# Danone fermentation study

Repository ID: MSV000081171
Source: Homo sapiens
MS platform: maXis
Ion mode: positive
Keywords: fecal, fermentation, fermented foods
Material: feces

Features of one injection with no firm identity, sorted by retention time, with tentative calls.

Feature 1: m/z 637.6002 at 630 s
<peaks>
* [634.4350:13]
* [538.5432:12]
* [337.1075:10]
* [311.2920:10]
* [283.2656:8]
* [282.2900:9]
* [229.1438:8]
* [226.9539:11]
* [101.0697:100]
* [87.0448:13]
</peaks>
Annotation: Reads as inorganic or metal-containing ion. This scan alone may not settle the call. Confidence 0.78.

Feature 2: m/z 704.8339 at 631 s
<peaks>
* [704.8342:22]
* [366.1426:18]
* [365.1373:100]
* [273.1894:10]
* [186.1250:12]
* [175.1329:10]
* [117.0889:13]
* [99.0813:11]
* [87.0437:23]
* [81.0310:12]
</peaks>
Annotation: Fragments with one fitting formula: 87.0437 C4H7O2+.

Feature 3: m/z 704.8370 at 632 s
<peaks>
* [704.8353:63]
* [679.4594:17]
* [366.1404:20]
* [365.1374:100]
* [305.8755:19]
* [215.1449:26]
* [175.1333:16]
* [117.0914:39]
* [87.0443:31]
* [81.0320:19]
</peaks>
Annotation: Fragments with one fitting formula: 117.0914 C6H13O2+, 87.0443 C4H7O2+.

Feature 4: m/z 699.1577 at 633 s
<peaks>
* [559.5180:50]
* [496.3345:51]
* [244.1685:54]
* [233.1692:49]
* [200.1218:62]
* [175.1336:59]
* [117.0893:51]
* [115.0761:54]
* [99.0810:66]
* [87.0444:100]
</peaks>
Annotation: Fragments with one fitting formula: 99.0810 C6H11O+, 87.0444 C4H7O2+.

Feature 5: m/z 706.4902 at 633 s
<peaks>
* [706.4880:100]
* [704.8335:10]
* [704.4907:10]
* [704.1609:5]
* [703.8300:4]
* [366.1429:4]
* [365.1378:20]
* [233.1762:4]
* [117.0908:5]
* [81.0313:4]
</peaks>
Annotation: Fragments with one fitting formula: 117.0908 C6H13O2+.

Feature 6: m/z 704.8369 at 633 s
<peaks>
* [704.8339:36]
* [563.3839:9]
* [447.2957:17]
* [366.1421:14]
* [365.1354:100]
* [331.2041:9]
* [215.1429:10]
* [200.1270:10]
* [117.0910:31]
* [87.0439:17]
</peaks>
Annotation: Fragments with one fitting formula: 117.0910 C6H13O2+, 87.0439 C4H7O2+.

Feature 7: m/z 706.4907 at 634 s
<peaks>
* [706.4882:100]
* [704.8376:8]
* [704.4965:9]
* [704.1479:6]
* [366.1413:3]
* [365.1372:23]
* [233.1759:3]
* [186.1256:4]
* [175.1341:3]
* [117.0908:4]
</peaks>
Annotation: Fragments with one fitting formula: 117.0908 C6H13O2+.

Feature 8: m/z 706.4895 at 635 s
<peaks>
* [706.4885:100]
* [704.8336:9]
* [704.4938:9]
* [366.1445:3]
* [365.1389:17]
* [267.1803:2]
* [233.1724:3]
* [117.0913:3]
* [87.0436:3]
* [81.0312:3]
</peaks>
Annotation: Fragments with one fitting formula: 117.0913 C6H13O2+, 87.0436 C4H7O2+.
